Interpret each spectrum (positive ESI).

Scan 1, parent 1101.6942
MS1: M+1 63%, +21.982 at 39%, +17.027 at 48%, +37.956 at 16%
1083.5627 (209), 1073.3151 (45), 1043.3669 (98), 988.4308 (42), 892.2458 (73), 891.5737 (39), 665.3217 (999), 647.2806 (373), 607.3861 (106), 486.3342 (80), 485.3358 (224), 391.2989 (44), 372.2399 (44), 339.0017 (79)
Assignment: [M+H]+ of C60H92N8O11; a weak lead is Aureobasidin A, CCC(C)C1NC(=O)C2CCCN2C(=O)C(Cc2ccccc2)N(C)C(=O)C(Cc2ccccc2)NC(=O)C(C(C)C)N(C)C(=O)C(C(C)CC)OC(=O)C(C(C)(C)O)N(C)C(=O)C(CC(C)C)NC(=O)C(C(C)C)N(C)C1=O or something close to it. Confidence 0.56. Elutes at 1131 s. Collision energy 35.

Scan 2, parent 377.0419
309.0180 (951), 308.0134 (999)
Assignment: Likely inorganic or metal-containing ion. A better scan would help confirm this. Confidence 0.78. Elutes at 1079 s. Collision energy 35.

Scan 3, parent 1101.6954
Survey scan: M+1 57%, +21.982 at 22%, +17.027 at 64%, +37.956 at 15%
1083.4563 (224), 1043.2510 (171), 970.5040 (47), 892.4176 (90), 891.2483 (62), 665.3109 (999), 647.2601 (258), 607.1810 (115, C28H27N6O10+), 504.3636 (39), 486.1838 (108), 485.2418 (177), 391.3134 (45), 372.2572 (36), 339.2139 (86)
Assignment: [M+H]+ of C60H92N8O11; a weak lead is Aureobasidin A, CCC(C)C1NC(=O)C2CCCN2C(=O)C(Cc2ccccc2)N(C)C(=O)C(Cc2ccccc2)NC(=O)C(C(C)C)N(C)C(=O)C(C(C)CC)OC(=O)C(C(C)(C)O)N(C)C(=O)C(CC(C)C)NC(=O)C(C(C)C)N(C)C1=O or something close to it. Confidence 0.56. Elutes at 1158 s. Collision energy 35.
Candidates for C60H92N8O11 [M+H]+, with the chance of each: 0.56 Aureobasidin A, CCC(C)C1NC(=O)C2CCCN2C(=O)C(Cc2ccccc2)N(C)C(=O)C(Cc2ccccc2)NC(=O)C(C(C)C)N(C)C(=O)C(C(C)CC)OC(=O)C(C(C)(C)O)N(C)C(=O)C(CC(C)C)NC(=O)C(C(C)C)N(C)C1=O; 0.44 not listed

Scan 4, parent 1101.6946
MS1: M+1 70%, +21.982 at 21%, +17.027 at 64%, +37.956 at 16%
1083.5293 (280), 1043.3152 (157), 892.2295 (64), 891.3325 (52), 834.3214 (38), 665.2485 (999, C33H37N4O11+), 647.2361 (307), 632.3094 (46), 607.3398 (122), 514.1365 (37), 504.2173 (37), 486.2919 (100), 485.3206 (156), 339.1689 (50)
Assignment: [M+H]+ of C60H92N8O11; a weak lead is Aureobasidin A, CCC(C)C1NC(=O)C2CCCN2C(=O)C(Cc2ccccc2)N(C)C(=O)C(Cc2ccccc2)NC(=O)C(C(C)C)N(C)C(=O)C(C(C)CC)OC(=O)C(C(C)(C)O)N(C)C(=O)C(CC(C)C)NC(=O)C(C(C)C)N(C)C1=O or something close to it. Confidence 0.56. Elutes at 1086 s. Collision energy 35.
Candidates for C60H92N8O11 [M+H]+, with the chance of each: 0.56 Aureobasidin A, CCC(C)C1NC(=O)C2CCCN2C(=O)C(Cc2ccccc2)N(C)C(=O)C(Cc2ccccc2)NC(=O)C(C(C)C)N(C)C(=O)C(C(C)CC)OC(=O)C(C(C)(C)O)N(C)C(=O)C(CC(C)C)NC(=O)C(C(C)C)N(C)C1=O; 0.44 not listed

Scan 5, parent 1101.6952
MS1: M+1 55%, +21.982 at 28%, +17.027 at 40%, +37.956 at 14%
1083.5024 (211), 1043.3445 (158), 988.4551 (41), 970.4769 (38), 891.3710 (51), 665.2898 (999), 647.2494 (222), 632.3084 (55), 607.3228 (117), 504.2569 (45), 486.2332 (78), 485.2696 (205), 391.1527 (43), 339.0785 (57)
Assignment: [M+H]+ of C60H92N8O11; a weak lead is Aureobasidin A, CCC(C)C1NC(=O)C2CCCN2C(=O)C(Cc2ccccc2)N(C)C(=O)C(Cc2ccccc2)NC(=O)C(C(C)C)N(C)C(=O)C(C(C)CC)OC(=O)C(C(C)(C)O)N(C)C(=O)C(CC(C)C)NC(=O)C(C(C)C)N(C)C1=O or something close to it. Confidence 0.56. Elutes at 1076 s. Collision energy 35.

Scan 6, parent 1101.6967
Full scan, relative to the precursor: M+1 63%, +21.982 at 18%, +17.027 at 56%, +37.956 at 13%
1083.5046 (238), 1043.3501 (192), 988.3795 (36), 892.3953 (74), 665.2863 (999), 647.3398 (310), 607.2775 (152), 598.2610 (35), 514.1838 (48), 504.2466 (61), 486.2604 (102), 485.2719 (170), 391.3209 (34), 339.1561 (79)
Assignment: [M+H]+ of C60H92N8O11; a weak lead is Aureobasidin A, CCC(C)C1NC(=O)C2CCCN2C(=O)C(Cc2ccccc2)N(C)C(=O)C(Cc2ccccc2)NC(=O)C(C(C)C)N(C)C(=O)C(C(C)CC)OC(=O)C(C(C)(C)O)N(C)C(=O)C(CC(C)C)NC(=O)C(C(C)C)N(C)C1=O or something close to it. Confidence 0.56. Elutes at 1093 s. Collision energy 35.
Candidates for C60H92N8O11 [M+H]+, with the chance of each: 0.56 Aureobasidin A, CCC(C)C1NC(=O)C2CCCN2C(=O)C(Cc2ccccc2)N(C)C(=O)C(Cc2ccccc2)NC(=O)C(C(C)C)N(C)C(=O)C(C(C)CC)OC(=O)C(C(C)(C)O)N(C)C(=O)C(CC(C)C)NC(=O)C(C(C)C)N(C)C1=O; 0.44 not listed

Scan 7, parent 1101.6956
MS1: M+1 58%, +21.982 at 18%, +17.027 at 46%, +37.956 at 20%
1083.6580 (225), 1043.3002 (165), 892.2673 (49), 891.2915 (41), 745.1592 (43), 665.1918 (999, C29H29N8O11+), 647.3439 (281), 632.2703 (35), 607.2598 (107), 504.1225 (55), 486.3014 (86), 485.3436 (143), 391.2100 (55), 339.0925 (53)
Assignment: [M+H]+ of C60H92N8O11; a weak lead is Aureobasidin A, CCC(C)C1NC(=O)C2CCCN2C(=O)C(Cc2ccccc2)N(C)C(=O)C(Cc2ccccc2)NC(=O)C(C(C)C)N(C)C(=O)C(C(C)CC)OC(=O)C(C(C)(C)O)N(C)C(=O)C(CC(C)C)NC(=O)C(C(C)C)N(C)C1=O or something close to it. Confidence 0.56. Elutes at 1111 s. Collision energy 35.

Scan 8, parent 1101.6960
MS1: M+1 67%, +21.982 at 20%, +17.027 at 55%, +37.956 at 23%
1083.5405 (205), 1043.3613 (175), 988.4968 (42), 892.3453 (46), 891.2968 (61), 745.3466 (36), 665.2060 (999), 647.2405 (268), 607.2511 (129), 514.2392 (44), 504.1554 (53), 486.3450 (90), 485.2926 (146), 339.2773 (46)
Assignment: [M+H]+ of C60H92N8O11; a weak lead is Aureobasidin A, CCC(C)C1NC(=O)C2CCCN2C(=O)C(Cc2ccccc2)N(C)C(=O)C(Cc2ccccc2)NC(=O)C(C(C)C)N(C)C(=O)C(C(C)CC)OC(=O)C(C(C)(C)O)N(C)C(=O)C(CC(C)C)NC(=O)C(C(C)C)N(C)C1=O or something close to it. Confidence 0.52. Elutes at 1088 s. Collision energy 35.
Candidates for C60H92N8O11 [M+H]+, with the chance of each: 0.32 Aureobasidin A, CCC(C)C1NC(=O)C2CCCN2C(=O)C(Cc2ccccc2)N(C)C(=O)C(Cc2ccccc2)NC(=O)C(C(C)C)N(C)C(=O)C(C(C)CC)OC(=O)C(C(C)(C)O)N(C)C(=O)C(CC(C)C)NC(=O)C(C(C)C)N(C)C1=O; 0.68 not listed

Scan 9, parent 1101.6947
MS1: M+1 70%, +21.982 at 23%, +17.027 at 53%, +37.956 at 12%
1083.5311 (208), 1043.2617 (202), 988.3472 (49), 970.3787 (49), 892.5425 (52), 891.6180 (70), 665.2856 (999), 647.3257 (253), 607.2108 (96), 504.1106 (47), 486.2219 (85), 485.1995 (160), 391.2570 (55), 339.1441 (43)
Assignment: [M+H]+ of C60H92N8O11; a weak lead is Aureobasidin A, CCC(C)C1NC(=O)C2CCCN2C(=O)C(Cc2ccccc2)N(C)C(=O)C(Cc2ccccc2)NC(=O)C(C(C)C)N(C)C(=O)C(C(C)CC)OC(=O)C(C(C)(C)O)N(C)C(=O)C(CC(C)C)NC(=O)C(C(C)C)N(C)C1=O or something close to it. Confidence 0.52. Elutes at 1082 s. Collision energy 35.
Candidates for C60H92N8O11 [M+H]+, with the chance of each: 0.32 Aureobasidin A, CCC(C)C1NC(=O)C2CCCN2C(=O)C(Cc2ccccc2)N(C)C(=O)C(Cc2ccccc2)NC(=O)C(C(C)C)N(C)C(=O)C(C(C)CC)OC(=O)C(C(C)(C)O)N(C)C(=O)C(CC(C)C)NC(=O)C(C(C)C)N(C)C1=O; 0.68 not listed

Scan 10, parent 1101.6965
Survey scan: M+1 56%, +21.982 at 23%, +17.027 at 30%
1083.5883 (243), 1043.4266 (185), 970.4187 (50), 892.4615 (39), 891.6084 (47), 834.2028 (45), 665.2772 (999, C34H41N4O10+), 647.3097 (284), 607.2437 (95), 535.9926 (40), 504.2219 (51), 486.2997 (117), 485.3094 (142), 339.1508 (67)
Assignment: [M+H]+ of C60H92N8O11; a weak lead is Aureobasidin A, CCC(C)C1NC(=O)C2CCCN2C(=O)C(Cc2ccccc2)N(C)C(=O)C(Cc2ccccc2)NC(=O)C(C(C)C)N(C)C(=O)C(C(C)CC)OC(=O)C(C(C)(C)O)N(C)C(=O)C(CC(C)C)NC(=O)C(C(C)C)N(C)C1=O or something close to it. Confidence 0.56. Elutes at 1080 s. Collision energy 35.
Candidates for C60H92N8O11 [M+H]+, with the chance of each: 0.56 Aureobasidin A, CCC(C)C1NC(=O)C2CCCN2C(=O)C(Cc2ccccc2)N(C)C(=O)C(Cc2ccccc2)NC(=O)C(C(C)C)N(C)C(=O)C(C(C)CC)OC(=O)C(C(C)(C)O)N(C)C(=O)C(CC(C)C)NC(=O)C(C(C)C)N(C)C1=O; 0.44 not listed

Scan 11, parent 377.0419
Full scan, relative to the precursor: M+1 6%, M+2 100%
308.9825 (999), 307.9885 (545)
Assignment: Likely inorganic or metal-containing ion. A better scan would help confirm this. Confidence 0.78. Elutes at 1075 s. Collision energy 35.

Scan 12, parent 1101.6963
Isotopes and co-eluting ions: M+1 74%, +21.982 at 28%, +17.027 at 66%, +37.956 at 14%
1083.5283 (253), 1043.4111 (165), 970.1659 (37), 892.4032 (36), 891.3202 (67), 859.4070 (33), 665.2670 (999), 647.2141 (248, C31H31N6O10+), 607.2140 (100), 504.1832 (55), 486.2780 (115), 485.2816 (144), 391.1498 (40), 339.1638 (63)
Assignment: [M+H]+ of C60H92N8O11; a weak lead is Aureobasidin A, CCC(C)C1NC(=O)C2CCCN2C(=O)C(Cc2ccccc2)N(C)C(=O)C(Cc2ccccc2)NC(=O)C(C(C)C)N(C)C(=O)C(C(C)CC)OC(=O)C(C(C)(C)O)N(C)C(=O)C(CC(C)C)NC(=O)C(C(C)C)N(C)C1=O or something close to it. Confidence 0.56. Elutes at 1105 s. Collision energy 35.

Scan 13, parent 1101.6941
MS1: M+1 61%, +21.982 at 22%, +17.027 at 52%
1083.5315 (258), 1043.2794 (207), 970.5131 (64), 891.3214 (70), 665.2529 (999, C32H37N6O10+), 647.2542 (266), 632.2688 (46), 607.2505 (129), 514.2360 (48), 504.2332 (51), 486.2732 (91), 485.2538 (154), 391.2195 (41), 339.2264 (55)
Assignment: [M+H]+ of C60H92N8O11; a weak lead is Aureobasidin A, CCC(C)C1NC(=O)C2CCCN2C(=O)C(Cc2ccccc2)N(C)C(=O)C(Cc2ccccc2)NC(=O)C(C(C)C)N(C)C(=O)C(C(C)CC)OC(=O)C(C(C)(C)O)N(C)C(=O)C(CC(C)C)NC(=O)C(C(C)C)N(C)C1=O or something close to it. Confidence 0.56. Elutes at 1149 s. Collision energy 35.
Candidates for C60H92N8O11 [M+H]+, with the chance of each: 0.56 Aureobasidin A, CCC(C)C1NC(=O)C2CCCN2C(=O)C(Cc2ccccc2)N(C)C(=O)C(Cc2ccccc2)NC(=O)C(C(C)C)N(C)C(=O)C(C(C)CC)OC(=O)C(C(C)(C)O)N(C)C(=O)C(CC(C)C)NC(=O)C(C(C)C)N(C)C1=O; 0.44 not listed

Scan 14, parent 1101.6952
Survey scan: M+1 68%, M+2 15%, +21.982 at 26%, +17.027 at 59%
1083.4734 (196), 1073.5510 (36), 1043.4629 (158), 988.3558 (53), 970.3273 (34), 892.3035 (70), 665.2300 (999, C30H33N8O10+), 647.2119 (282, C31H31N6O10+), 607.2501 (58), 504.0989 (39), 486.1105 (82), 485.2170 (136), 357.2562 (37), 339.2483 (45)
Assignment: [M+H]+ of C60H92N8O11; a weak lead is Aureobasidin A, CCC(C)C1NC(=O)C2CCCN2C(=O)C(Cc2ccccc2)N(C)C(=O)C(Cc2ccccc2)NC(=O)C(C(C)C)N(C)C(=O)C(C(C)CC)OC(=O)C(C(C)(C)O)N(C)C(=O)C(CC(C)C)NC(=O)C(C(C)C)N(C)C1=O or something close to it. Confidence 0.56. Elutes at 1129 s. Collision energy 35.
Candidates for C60H92N8O11 [M+H]+, with the chance of each: 0.56 Aureobasidin A, CCC(C)C1NC(=O)C2CCCN2C(=O)C(Cc2ccccc2)N(C)C(=O)C(Cc2ccccc2)NC(=O)C(C(C)C)N(C)C(=O)C(C(C)CC)OC(=O)C(C(C)(C)O)N(C)C(=O)C(CC(C)C)NC(=O)C(C(C)C)N(C)C1=O; 0.44 not listed

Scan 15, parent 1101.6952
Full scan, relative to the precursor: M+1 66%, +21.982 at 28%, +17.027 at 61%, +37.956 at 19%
1083.5183 (256), 1043.3506 (156), 892.3341 (61), 891.4004 (50), 665.2489 (999, C33H37N4O11+), 647.2754 (298), 632.3217 (44), 607.1824 (111, C28H27N6O10+), 536.3127 (45), 514.4139 (56), 486.1652 (84), 485.2904 (162), 391.2485 (37), 339.1691 (53)
Assignment: [M+H]+ of C60H92N8O11; a weak lead is Aureobasidin A, CCC(C)C1NC(=O)C2CCCN2C(=O)C(Cc2ccccc2)N(C)C(=O)C(Cc2ccccc2)NC(=O)C(C(C)C)N(C)C(=O)C(C(C)CC)OC(=O)C(C(C)(C)O)N(C)C(=O)C(CC(C)C)NC(=O)C(C(C)C)N(C)C1=O or something close to it. Confidence 0.56. Elutes at 1092 s. Collision energy 35.
Candidates for C60H92N8O11 [M+H]+, with the chance of each: 0.56 Aureobasidin A, CCC(C)C1NC(=O)C2CCCN2C(=O)C(Cc2ccccc2)N(C)C(=O)C(Cc2ccccc2)NC(=O)C(C(C)C)N(C)C(=O)C(C(C)CC)OC(=O)C(C(C)(C)O)N(C)C(=O)C(CC(C)C)NC(=O)C(C(C)C)N(C)C1=O; 0.44 not listed

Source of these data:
Source given for the study: Spinacia oleracea
Instrument: LTQ-FT (Thermo Fisher Scientific)
Sample: cultivar: Wasesaradaakari; treatment: no film; organism: Spinacia oleracea; tissue: leaf
Repository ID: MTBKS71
